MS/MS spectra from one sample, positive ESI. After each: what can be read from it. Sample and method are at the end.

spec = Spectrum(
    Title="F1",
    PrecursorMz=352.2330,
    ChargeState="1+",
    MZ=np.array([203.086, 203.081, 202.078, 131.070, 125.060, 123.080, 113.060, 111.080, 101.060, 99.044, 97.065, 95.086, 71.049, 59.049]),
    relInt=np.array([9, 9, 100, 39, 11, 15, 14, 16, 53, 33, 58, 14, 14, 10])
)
Fragment formulas: 131.070 C6H11O3+, 111.080 C7H11O+, 101.060 C5H9O2+, 99.044 C5H7O2+, 97.065 C6H9O+, 71.049 C4H7O+. Ion C16H34NO7+, likely [M+NH4]+ of C16H30O7; structure open. Retention time: 3.6 min.

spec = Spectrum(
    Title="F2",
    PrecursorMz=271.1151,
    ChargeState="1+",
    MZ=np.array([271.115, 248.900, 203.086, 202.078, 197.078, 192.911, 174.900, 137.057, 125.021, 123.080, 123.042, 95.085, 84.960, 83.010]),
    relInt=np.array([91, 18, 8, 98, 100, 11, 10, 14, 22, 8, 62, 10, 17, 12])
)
Ion C11H20NaO6+, likely [M+Na]+ of C11H20O6; structure open. Retention time: 3.6 min.

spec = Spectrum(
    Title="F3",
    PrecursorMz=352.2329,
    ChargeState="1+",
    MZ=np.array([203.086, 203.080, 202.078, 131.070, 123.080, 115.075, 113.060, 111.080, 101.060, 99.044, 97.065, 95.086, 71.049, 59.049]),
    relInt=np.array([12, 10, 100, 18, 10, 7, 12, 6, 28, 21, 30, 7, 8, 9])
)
Composition C16H34NO7+; not identified further. A better scan would help confirm this. Much of the strong signal is not assigned to this ion. Retention time: 3.7 min.

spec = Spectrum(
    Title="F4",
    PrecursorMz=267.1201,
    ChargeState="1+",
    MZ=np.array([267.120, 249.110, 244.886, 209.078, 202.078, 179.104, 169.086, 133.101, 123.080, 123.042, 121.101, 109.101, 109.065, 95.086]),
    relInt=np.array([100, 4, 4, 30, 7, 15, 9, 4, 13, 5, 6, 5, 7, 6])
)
Losses from the precursor: H2O to 249.110. Ion C12H20NaO5+, likely [M+Na]+ of C12H20O5; structure open. A better scan would help confirm this. Retention time: 3.6 min.

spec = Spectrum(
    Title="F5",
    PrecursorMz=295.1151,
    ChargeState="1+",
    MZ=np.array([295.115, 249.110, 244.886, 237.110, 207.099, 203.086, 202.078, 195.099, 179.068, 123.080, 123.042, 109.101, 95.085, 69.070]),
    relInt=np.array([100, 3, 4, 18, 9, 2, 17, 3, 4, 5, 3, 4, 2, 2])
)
Losses from the precursor: CH2O2 to 249.110. Tentative composition C13H20NaO6+. Retention time: 3.6 min.

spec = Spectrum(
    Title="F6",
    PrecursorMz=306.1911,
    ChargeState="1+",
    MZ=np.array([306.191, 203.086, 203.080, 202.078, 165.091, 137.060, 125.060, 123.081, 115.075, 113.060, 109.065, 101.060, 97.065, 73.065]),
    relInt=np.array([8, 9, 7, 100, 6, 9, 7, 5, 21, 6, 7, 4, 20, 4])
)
Tentative composition C14H28NO6+. This spectrum alone may not be enough to confirm it. Much of the strong signal is not assigned to this ion. Retention time: 3.6 min.

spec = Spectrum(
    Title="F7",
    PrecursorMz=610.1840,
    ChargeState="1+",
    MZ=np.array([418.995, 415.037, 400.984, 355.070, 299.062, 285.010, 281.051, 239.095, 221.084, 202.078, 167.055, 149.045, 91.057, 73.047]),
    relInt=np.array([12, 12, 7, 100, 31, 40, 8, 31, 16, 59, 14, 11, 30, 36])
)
Likely siloxane background ion. Retention time: 3.7 min.

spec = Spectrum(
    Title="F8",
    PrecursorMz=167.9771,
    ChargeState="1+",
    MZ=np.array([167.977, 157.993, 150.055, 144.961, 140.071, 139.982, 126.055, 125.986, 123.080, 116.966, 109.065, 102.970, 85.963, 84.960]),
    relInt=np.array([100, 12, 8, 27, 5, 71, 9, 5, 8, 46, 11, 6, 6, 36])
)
Losses from the precursor: CO to 139.982. Retention time: 3.8 min.

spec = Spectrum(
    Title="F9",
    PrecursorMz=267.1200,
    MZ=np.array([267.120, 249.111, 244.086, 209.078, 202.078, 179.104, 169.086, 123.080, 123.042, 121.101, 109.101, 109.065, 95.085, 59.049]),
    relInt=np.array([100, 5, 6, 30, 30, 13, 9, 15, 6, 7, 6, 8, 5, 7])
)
Fragment formulas: 209.078 C9H14NaO4+, 179.104 C9H16NaO2+, 169.086 C9H13O3+, 109.065 C7H9O+. Ion C12H20NaO5+, likely [M+Na]+ of C12H20O5; structure open. Retention time: 3.8 min.

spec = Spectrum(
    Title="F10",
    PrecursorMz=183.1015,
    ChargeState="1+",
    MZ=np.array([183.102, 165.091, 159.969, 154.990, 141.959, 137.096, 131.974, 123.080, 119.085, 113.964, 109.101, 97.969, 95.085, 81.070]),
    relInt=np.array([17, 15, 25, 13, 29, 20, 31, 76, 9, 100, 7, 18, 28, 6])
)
Losses from the precursor: H2O to 165.091. Composition C10H15O3+; not identified further. A better scan would help confirm this. Much of the strong signal is not assigned to this ion. Retention time: 3.6 min.

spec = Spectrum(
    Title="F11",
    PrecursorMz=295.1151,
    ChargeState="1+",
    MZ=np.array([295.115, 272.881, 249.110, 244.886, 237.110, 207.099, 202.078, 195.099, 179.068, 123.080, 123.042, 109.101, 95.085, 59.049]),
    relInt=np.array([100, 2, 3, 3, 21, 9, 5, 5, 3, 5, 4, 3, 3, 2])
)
Losses from the precursor: CH2O2 to 249.110. Peaks explained: 237.110 C11H18NaO4+, 207.099 C10H16NaO3+. Tentative composition C13H20NaO6+. Retention time: 3.8 min.

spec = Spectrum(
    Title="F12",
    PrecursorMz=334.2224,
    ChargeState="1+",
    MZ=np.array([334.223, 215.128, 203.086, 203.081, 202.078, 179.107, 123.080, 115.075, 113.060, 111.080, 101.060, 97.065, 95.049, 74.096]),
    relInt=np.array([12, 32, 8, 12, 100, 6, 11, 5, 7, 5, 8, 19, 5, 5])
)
Main product ions: 215.128 C11H19O4+, 179.107 C11H15O2+, 113.060 C6H9O2+, 111.080 C7H11O+, 101.060 C5H9O2+, 97.065 C6H9O+. Ion C16H32NO6+, likely [M+NH4]+ of C16H28O6; structure open. Much of the strong signal is not assigned to this ion. Retention time: 3.8 min.

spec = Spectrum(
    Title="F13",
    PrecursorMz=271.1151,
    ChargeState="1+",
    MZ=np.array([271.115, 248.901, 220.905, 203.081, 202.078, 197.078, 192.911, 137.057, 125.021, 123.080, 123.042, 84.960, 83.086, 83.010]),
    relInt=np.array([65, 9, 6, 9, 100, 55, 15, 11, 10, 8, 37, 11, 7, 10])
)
Assigned ions: 197.078 C8H14NaO4+, 137.057 C6H10NaO2+, 125.021 C4H6NaO3+, 123.042 C5H8NaO2+, 83.086 C6H11+, 83.010 C2H4NaO2+. Ion C11H20NaO6+, likely [M+Na]+ of C11H20O6; structure open. Retention time: 3.7 min.

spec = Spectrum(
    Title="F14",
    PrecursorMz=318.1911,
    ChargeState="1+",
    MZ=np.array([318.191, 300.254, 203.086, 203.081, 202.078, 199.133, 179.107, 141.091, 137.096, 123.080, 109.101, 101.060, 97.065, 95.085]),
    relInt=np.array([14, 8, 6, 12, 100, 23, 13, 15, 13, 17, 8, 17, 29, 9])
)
Tentative composition C15H28NO6+. This spectrum alone may not be enough to confirm it. Retention time: 3.7 min.

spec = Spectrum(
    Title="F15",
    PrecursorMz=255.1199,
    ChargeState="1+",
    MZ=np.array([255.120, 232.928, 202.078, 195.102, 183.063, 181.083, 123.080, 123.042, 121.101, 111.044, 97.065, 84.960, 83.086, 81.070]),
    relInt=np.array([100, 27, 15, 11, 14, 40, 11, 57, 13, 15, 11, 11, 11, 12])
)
Fragments with one fitting formula: 97.065 C6H9O+, 83.086 C6H11+, 81.070 C6H9+. Retention time: 3.8 min.

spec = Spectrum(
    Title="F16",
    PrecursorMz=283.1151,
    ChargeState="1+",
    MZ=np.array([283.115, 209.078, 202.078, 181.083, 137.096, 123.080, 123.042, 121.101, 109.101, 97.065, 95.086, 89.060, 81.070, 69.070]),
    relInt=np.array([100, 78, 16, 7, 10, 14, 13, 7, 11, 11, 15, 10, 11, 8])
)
Fragments: 209.078 C9H14NaO4+, 123.042 C5H8NaO2+, 95.086 C7H11+. Tentative composition C12H20NaO6+. Retention time: 3.8 min.
Possible structures for C12H20O6 [M+Na]+ (probability): 1,2,3-tripropanoylglycerol, CCC(=O)OCC(COC(=O)CC)OC(=O)CC (0.45); 1-[2,3-bis(2-oxopropoxy)propoxy]propan-2-one, CC(=O)COCC(COCC(C)=O)OCC(C)=O (0.11); something else (0.44)

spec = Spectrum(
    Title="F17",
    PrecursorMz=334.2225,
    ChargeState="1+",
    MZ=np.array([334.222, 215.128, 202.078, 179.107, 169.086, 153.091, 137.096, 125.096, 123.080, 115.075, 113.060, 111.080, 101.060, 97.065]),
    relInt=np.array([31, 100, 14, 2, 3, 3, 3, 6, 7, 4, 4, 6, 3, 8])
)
Ion C16H32NO6+, likely [M+NH4]+ of C16H28O6; structure open. A better scan would help confirm this. Retention time: 3.7 min.

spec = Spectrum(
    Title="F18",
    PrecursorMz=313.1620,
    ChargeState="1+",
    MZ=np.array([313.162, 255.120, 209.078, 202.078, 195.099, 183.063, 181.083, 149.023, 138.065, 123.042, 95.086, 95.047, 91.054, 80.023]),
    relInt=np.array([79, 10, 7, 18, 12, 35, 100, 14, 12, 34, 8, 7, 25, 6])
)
Peaks explained: 255.120 C11H20NaO5+, 195.099 C9H16NaO3+, 183.063 C7H12NaO4+, 181.083 C8H14NaO3+, 123.042 C5H8NaO2+, 91.054 C7H7+. Ion C14H26NaO6+, likely [M+Na]+ of C14H26O6; structure open. Retention time: 3.8 min.

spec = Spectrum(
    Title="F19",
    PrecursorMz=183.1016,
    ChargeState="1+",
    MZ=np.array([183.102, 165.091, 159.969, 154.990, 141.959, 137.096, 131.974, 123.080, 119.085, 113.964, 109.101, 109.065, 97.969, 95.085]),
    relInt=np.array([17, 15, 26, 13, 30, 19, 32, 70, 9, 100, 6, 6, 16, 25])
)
Losses from the precursor: H2O to 165.091. Composition C10H15O3+; not identified further. A better scan would help confirm this. Much of the strong signal is not assigned to this ion. Retention time: 3.7 min.

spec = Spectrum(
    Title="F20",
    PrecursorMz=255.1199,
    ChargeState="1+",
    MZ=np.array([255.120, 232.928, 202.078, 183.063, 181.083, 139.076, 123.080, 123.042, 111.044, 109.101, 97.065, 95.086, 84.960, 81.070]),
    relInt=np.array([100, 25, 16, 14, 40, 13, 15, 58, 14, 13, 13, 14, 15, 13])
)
Tentative composition C11H20NaO5+. This spectrum alone may not be enough to confirm it. Retention time: 3.6 min.

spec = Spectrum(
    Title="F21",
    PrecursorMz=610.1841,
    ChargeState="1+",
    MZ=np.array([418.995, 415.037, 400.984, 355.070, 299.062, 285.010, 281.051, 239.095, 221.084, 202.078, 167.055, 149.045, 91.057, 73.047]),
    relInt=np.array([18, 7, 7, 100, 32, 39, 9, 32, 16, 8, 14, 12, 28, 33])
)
Likely siloxane background ion. Retention time: 3.8 min.

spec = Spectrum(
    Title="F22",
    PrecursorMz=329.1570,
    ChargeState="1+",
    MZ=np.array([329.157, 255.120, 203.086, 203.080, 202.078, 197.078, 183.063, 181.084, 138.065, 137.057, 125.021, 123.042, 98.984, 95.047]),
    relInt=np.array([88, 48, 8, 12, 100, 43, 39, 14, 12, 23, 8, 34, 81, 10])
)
Fragment formulas: 255.120 C11H20NaO5+, 197.078 C8H14NaO4+, 183.063 C7H12NaO4+, 181.084 C8H14NaO3+, 137.057 C6H10NaO2+, 123.042 C5H8NaO2+. Ion C14H26NaO7+, likely [M+Na]+ of C14H26O7; structure open. Retention time: 3.7 min.

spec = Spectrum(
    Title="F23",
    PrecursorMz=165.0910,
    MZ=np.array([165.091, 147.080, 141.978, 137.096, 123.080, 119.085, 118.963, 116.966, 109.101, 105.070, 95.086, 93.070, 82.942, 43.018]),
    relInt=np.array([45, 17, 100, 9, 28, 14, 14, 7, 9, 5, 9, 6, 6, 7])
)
Losses from the precursor: H2O to 147.080, CH2O2 to 119.085. Assigned ions: 147.080 C10H11O+, 119.085 C9H11+, 109.101 C8H13+, 95.086 C7H11+, 93.070 C7H9+, 43.018 C2H3O+. Composition C10H13O2+; not identified further. Retention time: 3.6 min.

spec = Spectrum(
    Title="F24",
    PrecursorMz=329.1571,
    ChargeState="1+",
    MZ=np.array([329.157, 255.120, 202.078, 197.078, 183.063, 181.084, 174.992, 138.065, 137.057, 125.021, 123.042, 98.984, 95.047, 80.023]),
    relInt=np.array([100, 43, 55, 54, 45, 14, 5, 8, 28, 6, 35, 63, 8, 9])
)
Ion C14H26NaO7+, likely [M+Na]+ of C14H26O7; structure open. A better scan would help confirm this. Retention time: 3.6 min.

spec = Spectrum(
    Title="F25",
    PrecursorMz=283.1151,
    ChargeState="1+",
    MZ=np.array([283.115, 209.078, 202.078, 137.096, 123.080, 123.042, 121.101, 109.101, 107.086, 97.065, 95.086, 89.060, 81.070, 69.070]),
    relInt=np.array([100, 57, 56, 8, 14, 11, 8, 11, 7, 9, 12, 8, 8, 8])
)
Main product ions: 209.078 C9H14NaO4+, 123.042 C5H8NaO2+, 109.101 C8H13+, 95.086 C7H11+. Tentative composition C12H20NaO6+. Retention time: 3.6 min.

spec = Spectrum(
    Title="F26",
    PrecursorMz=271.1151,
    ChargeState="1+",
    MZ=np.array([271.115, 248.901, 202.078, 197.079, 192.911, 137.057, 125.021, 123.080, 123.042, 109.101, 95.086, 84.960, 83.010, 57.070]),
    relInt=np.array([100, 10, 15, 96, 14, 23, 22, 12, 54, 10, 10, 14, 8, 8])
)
Main product ions: 197.079 C8H14NaO4+, 123.042 C5H8NaO2+. Tentative composition C11H20NaO6+. Retention time: 3.8 min.

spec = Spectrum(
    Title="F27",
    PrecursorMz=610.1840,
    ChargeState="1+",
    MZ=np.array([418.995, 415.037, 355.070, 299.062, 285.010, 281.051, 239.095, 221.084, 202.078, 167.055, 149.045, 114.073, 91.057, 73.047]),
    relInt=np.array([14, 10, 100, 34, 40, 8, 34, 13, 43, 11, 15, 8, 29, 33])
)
Likely siloxane background ion. Retention time: 3.6 min.

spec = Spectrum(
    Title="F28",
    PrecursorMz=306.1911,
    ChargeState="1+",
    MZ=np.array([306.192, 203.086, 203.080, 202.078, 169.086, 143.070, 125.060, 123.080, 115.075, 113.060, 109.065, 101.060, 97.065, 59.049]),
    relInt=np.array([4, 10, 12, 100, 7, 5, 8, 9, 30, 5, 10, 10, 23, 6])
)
Tentative composition C14H28NO6+. This spectrum alone may not be enough to confirm it. Much of the strong signal is not assigned to this ion. Retention time: 3.7 min.

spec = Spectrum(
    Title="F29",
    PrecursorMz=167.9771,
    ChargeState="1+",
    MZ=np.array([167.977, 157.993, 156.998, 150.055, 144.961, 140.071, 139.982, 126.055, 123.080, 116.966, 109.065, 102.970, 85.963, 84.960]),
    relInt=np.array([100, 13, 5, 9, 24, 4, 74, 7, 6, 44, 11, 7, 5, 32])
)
Losses from the precursor: CO to 139.982. Retention time: 3.6 min.

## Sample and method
Mass spectrometer: Orbitrap Exploris 120
Study design: Interlaboratory LC-MS comparison of marine dissolved organic matter and algal extracts. Samples include an algal extract, a marine DOM sample, and mixtures of the two at different ratios, measured in triplicate with blanks and QC.
Method: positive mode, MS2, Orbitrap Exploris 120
Run type: blank
Data set: DOM Interlab LCMS Study - Lab 19
